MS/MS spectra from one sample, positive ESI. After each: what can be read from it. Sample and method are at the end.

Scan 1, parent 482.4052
strong (over 25%): 283.1754 [C12H27O7+ (loss of C13H29N)]	133.0860	89.0604. medium (5 to 25%): 177.1118	184.0743. weak (up to 5%): 465.3796	283.2053	239.1498	410.2722	195.1233	202.9551	263.8818	187.2085.
Annotation: C25H56NO7+; most likely C25H52O7 as [M+NH4]+. No structure assigned. Retention time: 1698 s.
Possible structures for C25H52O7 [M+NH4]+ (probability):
CCCCCCCCCCCCCOCCOCCOCCOCCOCCOCCO 0.15
CCCCCCCCCCCC(C)OCCOCCOCCOCCOCCOCCO (in silico) 0.08
other 0.77

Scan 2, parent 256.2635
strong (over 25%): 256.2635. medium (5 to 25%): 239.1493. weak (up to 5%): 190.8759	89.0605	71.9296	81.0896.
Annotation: Tentative composition C16H34NO+. Retention time: 1704 s.

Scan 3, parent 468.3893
strong (over 25%): 283.1755 [C12H27O7+ (loss of C12H27N)]. medium (5 to 25%): 133.0862	89.0603	177.1125	239.1497 [C10H23O6+]	229.0293. weak (up to 5%): 451.3663	352.0222	73.9754.
Annotation: C24H54NO7+; most likely C24H50O7 as [M+NH4]+. No structure assigned. Likely class: Organooxygen compounds. Retention time: 1695 s.
Possible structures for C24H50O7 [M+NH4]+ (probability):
Hexaethylene glycol monododecyl ether, CCCCCCCCCCCCOCCOCCOCCOCCOCCOCCO 0.14
CCCCCCCCCCC(C)OCCOCCOCCOCCOCCOCCO (in silico) 0.10
CC(C)CC(C)CC(CC(C)C)OCCOCCOCCOCCOCCOCCO 0.05
other 0.71

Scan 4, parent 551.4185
strong (over 25%): 488.3517 [C26H51NO5P+ (loss of C2H9NO)]	264.2682 [C18H34N+]	408.3852 [C26H50NO2+ (loss of C2H10NO4P)]	184.0741	390.3738 [C26H48NO+ (loss of C2H12NO5P)]	495.2654	142.9484. medium (5 to 25%): 420.4919	255.0257	527.4506	435.0379	407.2206	308.0884	497.9316	261.9228	184.9998 [C7H6O4P+]	426.0403.
Annotation: Tentative composition C28H60N2O6P+. Retention time: 1702 s.
Possible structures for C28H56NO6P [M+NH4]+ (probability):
CCCCCCCCCCCCCC=CC(O)C(COP(=O)(O)OCC)NC(=O)CCCCCCC (in silico) 0.09
other 0.91

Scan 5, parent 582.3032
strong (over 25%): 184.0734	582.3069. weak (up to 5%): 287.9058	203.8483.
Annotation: Formula candidates: C31H45NNaO8+ 0.12. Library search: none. Retention time: 1701 s.

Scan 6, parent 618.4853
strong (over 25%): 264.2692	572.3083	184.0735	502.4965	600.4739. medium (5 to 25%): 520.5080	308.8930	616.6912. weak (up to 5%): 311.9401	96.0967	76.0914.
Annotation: Probably CerP 34:1;O2, C34H68NO6P, as [M+H]+. Retention time: 1692 s.

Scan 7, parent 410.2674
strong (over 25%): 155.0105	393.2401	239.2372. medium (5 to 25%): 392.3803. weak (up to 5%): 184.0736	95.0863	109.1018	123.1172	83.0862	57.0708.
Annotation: Formula candidates: C19H41NO6P+ 0.39. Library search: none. Retention time: 1731 s.

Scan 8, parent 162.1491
strong (over 25%): 162.1490 [precursor]	120.0239	144.1386. medium (5 to 25%): 97.0082	102.0922	86.0972	127.1119 [C8H15O+ (loss of H2O + NH3)]	126.1286	102.0136	58.0660	83.0862 [C6H11+ (loss of C2H9NO2)]	135.0679.
Annotation: The ion is C8H20NO2+. Retention time: 1728 s.

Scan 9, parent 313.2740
strong (over 25%): 313.2735 [precursor]	271.2276 [C16H31O3+ (loss of C3H6)]	215.0837. medium (5 to 25%): 253.2174 [C16H29O2+ (loss of C3H8O)]	235.2060 [C16H27O+ (loss of C3H10O2)]	217.1942	70.9085	234.9123	101.0288	95.0858 [C7H11+]	131.8978	108.8529	107.1449	94.9962	69.0899	111.9745.
Annotation: Tentative composition C19H37O3+. Retention time: 1730 s.

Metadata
Mass spectrometer: Q Exactive
Preparation in this study: Mouse whole brain chloroform lipid extract diluted 3x; reverse phase LC, Q Exactive, positive electrospray, MS/MS with inclusion list at several collision energies.
Method: reverse phase LC, Q Exactive, positive mode
Material: lipid standard mix
Run type: standard
Data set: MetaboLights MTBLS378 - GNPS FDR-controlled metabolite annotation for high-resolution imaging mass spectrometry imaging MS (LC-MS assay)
Tags: GNPS Metabolomics MetaboLights
Repository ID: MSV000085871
